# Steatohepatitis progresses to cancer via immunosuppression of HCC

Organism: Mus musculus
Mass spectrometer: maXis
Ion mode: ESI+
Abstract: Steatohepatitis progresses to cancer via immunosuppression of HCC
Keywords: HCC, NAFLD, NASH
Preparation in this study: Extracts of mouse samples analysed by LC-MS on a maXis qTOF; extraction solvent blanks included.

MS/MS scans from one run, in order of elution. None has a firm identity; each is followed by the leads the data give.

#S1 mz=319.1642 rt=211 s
81.071:14[C6H9+] 121.099:14[C9H13+] 134.060:12[C8H8NO+] 135.078:11[C9H11O+] 148.076:92[C9H10NO+] 149.079:13 149.133:12[C11H17+] 158.116:13[C8H16NO2+] 165.068:11[C13H9+] 166.084:100[C9H12NO2+] 167.088:24 174.132:13 176.138:16 194.081:80[C10H12NO3+] 195.081:17[C14H11O+] 201.126:14[C14H17O+] 258.210:11 259.142:30[C15H19N2O2+ (C2H4O2 lost)] 271.200:13 273.156:39[C16H21N2O2+ (CH2O2 lost)] 274.162:11 291.166:20[C16H23N2O3+ (CO lost)] 299.202:37 300.206:13 301.152:62[C17H21N2O3+ (H2O lost)] 302.153:17 317.214:13 319.160:94[precursor]
Result: C17H23N2O4+; most likely C17H22N2O4 as [M+H]+. No structure assigned. (p = 0.88)

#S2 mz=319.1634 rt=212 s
107.049:10[C7H7O+] 109.103:23 128.058:17 134.062:27 145.101:13[C11H13+] 148.074:48[C9H10NO+] 149.082:12 166.085:92[C9H12NO2+] 171.113:15[C8H15N2O2+] 176.141:15[C12H18N+] 194.080:84[C10H12NO3+] 203.143:14[C14H19O+] 211.150:22 216.135:21[C14H18NO+] 226.144:24[C12H20NO3+ (C5H3NO lost)] 239.146:14 253.190:13 265.169:11 273.164:41 291.166:13[C16H23N2O3+ (CO lost)] 299.200:60 301.154:63[C17H21N2O3+ (H2O lost)] 301.209:12 302.152:29 317.113:11 317.174:11 317.207:34 319.161:100[precursor]
Result: Best ion formula, uncertain: C17H23N2O4+. (p = 0.57).
Structure candidates for C17H22N2O4 [M+H]+, most likely first: CCc1c(Cc2[nH]c(C(=O)O)c(C)c2CC)[nH]c(C(=O)O)c1C 0.21 | something else 0.79

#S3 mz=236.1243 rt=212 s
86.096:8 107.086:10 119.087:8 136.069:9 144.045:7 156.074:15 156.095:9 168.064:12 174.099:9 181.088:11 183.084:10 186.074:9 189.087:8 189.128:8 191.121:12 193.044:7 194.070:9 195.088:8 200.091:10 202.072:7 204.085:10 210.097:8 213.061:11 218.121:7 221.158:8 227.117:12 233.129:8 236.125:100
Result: Best ion formula, uncertain: C11H19NNaO3+. Another ion of the same compound would help confirm this.

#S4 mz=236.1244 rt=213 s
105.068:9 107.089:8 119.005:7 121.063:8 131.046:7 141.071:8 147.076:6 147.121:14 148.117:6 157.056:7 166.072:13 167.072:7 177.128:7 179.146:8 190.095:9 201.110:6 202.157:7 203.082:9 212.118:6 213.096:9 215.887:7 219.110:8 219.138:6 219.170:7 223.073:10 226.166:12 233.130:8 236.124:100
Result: Best ion formula, uncertain: C11H19NNaO3+. Another ion of the same compound would help confirm this.

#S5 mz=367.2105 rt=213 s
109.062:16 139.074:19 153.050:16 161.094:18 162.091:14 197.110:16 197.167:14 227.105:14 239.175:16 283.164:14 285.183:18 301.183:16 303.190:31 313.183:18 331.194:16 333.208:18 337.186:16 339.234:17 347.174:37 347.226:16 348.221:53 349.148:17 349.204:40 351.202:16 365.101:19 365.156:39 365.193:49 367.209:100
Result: Best ion formula, uncertain: C20H31O6+. Much of the strong signal is not assigned to this ion.

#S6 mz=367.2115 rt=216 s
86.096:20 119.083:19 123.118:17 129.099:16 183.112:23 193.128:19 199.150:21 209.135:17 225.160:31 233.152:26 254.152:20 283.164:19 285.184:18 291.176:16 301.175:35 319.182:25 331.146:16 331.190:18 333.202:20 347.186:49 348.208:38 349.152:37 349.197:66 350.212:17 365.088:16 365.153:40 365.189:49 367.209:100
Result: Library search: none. No confident formula. Precursor loses 2 H2O to 331.190. Fragments with one fitting formula: 123.118 C9H15+, 86.096 C5H12N+.

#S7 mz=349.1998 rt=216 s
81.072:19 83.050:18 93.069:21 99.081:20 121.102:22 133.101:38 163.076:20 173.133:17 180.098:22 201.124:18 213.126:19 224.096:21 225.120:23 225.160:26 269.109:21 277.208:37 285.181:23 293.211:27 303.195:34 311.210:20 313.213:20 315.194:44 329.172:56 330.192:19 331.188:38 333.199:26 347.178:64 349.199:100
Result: C20H29O5+; most likely C20H28O5 as [M+H]+. No structure assigned.

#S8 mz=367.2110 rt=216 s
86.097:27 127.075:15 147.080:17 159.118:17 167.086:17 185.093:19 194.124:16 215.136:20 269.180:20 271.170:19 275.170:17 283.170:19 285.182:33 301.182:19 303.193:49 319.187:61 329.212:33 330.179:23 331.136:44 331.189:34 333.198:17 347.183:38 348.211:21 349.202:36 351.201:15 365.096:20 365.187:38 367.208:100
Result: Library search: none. No confident formula. Precursor loses H2O to 349.202, 2 H2O to 331.189, CH2O2 + H2O to 303.193. Fragments with one fitting formula: 86.097 C5H12N+.

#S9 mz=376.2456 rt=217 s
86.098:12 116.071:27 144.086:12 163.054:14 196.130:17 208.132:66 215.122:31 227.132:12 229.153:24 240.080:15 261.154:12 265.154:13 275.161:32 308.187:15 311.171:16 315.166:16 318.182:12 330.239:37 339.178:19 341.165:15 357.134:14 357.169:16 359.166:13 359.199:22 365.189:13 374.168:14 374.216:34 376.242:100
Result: Best ion formula, uncertain: C22H34NO4+.

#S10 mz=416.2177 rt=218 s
86.100:18 120.085:23 126.090:30[C7H12NO+] 133.061:19[C4H9N2O3+] 154.086:100[C8H12NO2+] 155.090:19 159.116:26[C12H15+] 173.130:15[C8H17N2O2+] 201.124:24 213.123:20[C10H17N2O3+] 231.135:21 241.076:15 258.147:14[C16H20NO2+] 273.154:21 295.125:15[C14H19N2O5+] 295.194:20 301.151:85[C17H21N2O3+] 301.191:16[C18H25N2O2+] 315.190:21 320.158:16[C16H22N3O4+ (C6H8O lost)] 369.172:25 391.102:21 396.105:15 399.276:14 401.236:17 404.724:21 413.233:20 414.115:16
Result: C22H30N3O5+; most likely C22H29N3O5 as [M+H]+. No structure assigned. A better scan would help confirm this. (p = 0.72)

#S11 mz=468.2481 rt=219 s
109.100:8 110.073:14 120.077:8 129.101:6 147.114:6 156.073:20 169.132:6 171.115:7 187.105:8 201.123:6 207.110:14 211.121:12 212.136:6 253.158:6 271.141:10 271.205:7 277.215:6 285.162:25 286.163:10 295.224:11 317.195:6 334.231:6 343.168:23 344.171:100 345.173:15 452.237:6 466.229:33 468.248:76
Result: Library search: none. Tentative formulas, best first: C26H34N3O5+ (91% of fragment height).

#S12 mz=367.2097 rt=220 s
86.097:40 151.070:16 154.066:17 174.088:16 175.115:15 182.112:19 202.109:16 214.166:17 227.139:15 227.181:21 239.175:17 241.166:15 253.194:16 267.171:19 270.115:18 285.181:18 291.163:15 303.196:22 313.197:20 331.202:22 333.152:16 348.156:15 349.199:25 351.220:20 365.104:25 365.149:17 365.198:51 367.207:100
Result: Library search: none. Tentative formulas, best first: C21H27N4O2+ (62% of fragment height). Precursor loses H2O to 349.199, CH2O2 + H2O to 303.196. Fragments with one fitting formula: 86.097 C5H12N+.

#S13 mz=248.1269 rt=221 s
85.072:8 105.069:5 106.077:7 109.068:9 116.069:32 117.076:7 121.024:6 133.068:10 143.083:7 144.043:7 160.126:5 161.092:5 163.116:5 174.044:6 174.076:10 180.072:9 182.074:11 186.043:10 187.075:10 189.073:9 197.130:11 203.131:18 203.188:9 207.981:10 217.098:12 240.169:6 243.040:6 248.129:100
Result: The ion is C14H18NO3+. A better scan would help confirm this.

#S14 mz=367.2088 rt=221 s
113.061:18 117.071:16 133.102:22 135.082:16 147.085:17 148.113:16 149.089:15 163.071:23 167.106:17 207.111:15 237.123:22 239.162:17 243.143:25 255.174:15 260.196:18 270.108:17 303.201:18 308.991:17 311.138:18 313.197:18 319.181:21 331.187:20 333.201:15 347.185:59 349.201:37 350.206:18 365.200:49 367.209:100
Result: Best ion formula, uncertain: C20H31O6+. A better scan would help confirm this.

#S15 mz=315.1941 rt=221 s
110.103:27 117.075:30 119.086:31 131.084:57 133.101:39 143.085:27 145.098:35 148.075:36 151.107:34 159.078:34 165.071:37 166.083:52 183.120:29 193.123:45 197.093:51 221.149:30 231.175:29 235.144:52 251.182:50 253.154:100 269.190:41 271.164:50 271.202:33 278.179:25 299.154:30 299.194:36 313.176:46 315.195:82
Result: Best ion formula, uncertain: C20H27O3+. Much of the strong signal is not assigned to this ion.
